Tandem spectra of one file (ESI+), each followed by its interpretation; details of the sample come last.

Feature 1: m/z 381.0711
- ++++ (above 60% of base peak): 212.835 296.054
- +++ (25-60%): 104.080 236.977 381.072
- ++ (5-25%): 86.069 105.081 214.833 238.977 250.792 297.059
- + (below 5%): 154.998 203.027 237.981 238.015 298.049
Likely inorganic or metal-containing ion. This scan alone may not settle the call. RT 15 s.

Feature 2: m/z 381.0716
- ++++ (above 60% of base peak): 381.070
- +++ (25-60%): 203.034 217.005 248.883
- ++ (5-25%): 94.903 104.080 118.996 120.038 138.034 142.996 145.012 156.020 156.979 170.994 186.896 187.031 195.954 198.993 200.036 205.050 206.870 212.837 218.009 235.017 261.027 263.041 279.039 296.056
Likely inorganic or metal-containing ion. This scan alone may not settle the call. RT 17 s.

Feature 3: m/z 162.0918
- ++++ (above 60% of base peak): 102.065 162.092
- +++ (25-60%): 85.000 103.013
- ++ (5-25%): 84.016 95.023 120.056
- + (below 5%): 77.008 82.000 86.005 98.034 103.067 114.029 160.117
By mass alone: 120.056 C6H6N3+. No confident formula. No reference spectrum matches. RT 22 s.

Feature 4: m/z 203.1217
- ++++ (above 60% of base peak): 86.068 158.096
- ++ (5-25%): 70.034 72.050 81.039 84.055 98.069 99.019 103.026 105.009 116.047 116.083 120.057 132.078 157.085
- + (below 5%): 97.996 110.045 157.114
No confident formula. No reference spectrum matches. RT 36 s.

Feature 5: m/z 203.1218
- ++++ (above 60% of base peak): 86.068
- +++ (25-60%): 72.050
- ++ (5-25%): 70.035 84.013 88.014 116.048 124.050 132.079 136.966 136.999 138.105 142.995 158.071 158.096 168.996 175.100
No confident formula. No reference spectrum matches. RT 38 s.

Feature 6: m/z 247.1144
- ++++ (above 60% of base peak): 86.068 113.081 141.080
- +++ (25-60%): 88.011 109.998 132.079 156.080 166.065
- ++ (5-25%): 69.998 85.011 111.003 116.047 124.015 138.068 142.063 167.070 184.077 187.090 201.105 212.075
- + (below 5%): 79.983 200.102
By mass alone: 113.081 C4H9N4+. No confident formula. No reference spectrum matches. RT 46 s.

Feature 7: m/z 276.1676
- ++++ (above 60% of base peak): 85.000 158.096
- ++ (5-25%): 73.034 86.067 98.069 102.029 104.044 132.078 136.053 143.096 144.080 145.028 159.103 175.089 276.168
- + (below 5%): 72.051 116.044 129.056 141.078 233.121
No confident formula. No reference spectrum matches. RT 50 s.

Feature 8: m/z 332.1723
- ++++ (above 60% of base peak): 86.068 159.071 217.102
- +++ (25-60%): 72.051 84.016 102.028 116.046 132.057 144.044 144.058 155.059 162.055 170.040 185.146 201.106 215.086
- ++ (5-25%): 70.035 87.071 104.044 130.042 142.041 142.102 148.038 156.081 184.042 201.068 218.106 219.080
By mass alone: 156.081 C11H10N+. No confident formula. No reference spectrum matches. RT 56 s.

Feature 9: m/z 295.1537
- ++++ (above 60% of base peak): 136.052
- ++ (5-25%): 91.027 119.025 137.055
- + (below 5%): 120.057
Candidate ion formulas, none certain: C16H23O5+ (35% of fragment height). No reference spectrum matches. RT 91 s.

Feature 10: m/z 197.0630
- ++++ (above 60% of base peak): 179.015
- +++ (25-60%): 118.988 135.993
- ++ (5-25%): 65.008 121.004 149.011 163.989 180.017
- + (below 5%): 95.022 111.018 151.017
Probably not a sample metabolite as such: iron adduct ion, FeC9H17O+. RT 124 s.

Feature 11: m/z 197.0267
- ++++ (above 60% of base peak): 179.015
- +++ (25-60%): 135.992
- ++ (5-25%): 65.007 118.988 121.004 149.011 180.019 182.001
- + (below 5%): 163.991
Probably not a sample metabolite as such: calcium adduct ion, CaC5H14O3Cl+. RT 127 s.

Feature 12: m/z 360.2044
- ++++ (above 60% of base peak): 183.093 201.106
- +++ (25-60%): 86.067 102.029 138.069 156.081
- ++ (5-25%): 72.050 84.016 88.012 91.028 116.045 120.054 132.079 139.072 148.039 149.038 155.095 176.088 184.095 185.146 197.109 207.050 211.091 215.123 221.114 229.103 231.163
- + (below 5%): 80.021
By mass alone: 156.081 C11H10N+, 91.028 C5H3N2+. No confident formula. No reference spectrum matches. RT 137 s.

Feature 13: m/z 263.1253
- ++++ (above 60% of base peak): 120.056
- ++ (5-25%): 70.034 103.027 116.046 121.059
No confident formula. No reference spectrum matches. RT 145 s.

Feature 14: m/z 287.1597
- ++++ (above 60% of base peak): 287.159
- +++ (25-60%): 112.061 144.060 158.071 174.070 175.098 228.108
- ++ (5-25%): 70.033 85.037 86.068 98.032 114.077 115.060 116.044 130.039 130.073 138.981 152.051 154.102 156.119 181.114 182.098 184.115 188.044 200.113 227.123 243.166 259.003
By mass alone: 158.071 C9H8N3+, 130.039 C7H4N3+. No confident formula. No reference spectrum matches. RT 150 s.

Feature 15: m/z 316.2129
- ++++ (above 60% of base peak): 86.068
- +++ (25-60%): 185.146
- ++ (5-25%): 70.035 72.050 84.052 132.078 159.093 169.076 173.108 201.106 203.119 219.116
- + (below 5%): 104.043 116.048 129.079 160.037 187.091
Ion formula probably C16H30NO5+. This scan alone may not settle the call. Much of the strong signal is not assigned to this ion. RT 151 s.

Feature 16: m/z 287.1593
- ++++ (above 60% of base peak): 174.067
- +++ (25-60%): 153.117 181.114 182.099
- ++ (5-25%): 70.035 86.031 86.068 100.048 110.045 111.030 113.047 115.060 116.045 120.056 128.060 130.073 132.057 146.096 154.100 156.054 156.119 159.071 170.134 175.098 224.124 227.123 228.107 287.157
By mass alone: 146.096 C10H12N+. No confident formula. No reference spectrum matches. RT 155 s.

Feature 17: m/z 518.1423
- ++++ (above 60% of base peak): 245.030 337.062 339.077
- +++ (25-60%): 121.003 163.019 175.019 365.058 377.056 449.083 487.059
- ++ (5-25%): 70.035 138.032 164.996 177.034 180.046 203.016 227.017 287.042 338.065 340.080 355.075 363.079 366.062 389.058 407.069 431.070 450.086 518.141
Likely metal adduct ion. RT 184 s.

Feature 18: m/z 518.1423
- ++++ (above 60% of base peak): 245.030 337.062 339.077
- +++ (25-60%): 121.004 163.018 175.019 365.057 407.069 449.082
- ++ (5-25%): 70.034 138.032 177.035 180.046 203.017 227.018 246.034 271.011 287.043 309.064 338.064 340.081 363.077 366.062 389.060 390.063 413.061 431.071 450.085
Likely metal adduct ion. RT 187 s.

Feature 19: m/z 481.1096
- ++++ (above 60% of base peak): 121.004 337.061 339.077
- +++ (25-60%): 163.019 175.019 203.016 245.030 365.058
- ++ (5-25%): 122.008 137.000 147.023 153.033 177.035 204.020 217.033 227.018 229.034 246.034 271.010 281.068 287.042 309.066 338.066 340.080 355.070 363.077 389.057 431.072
No confident formula. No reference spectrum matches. RT 192 s.

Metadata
Organism: Pholiota flammans
Acquired on: impact HD
Sample: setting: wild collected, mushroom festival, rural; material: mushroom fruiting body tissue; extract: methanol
Dataset: Mount Pisgah Mushrooms 2019 Samples
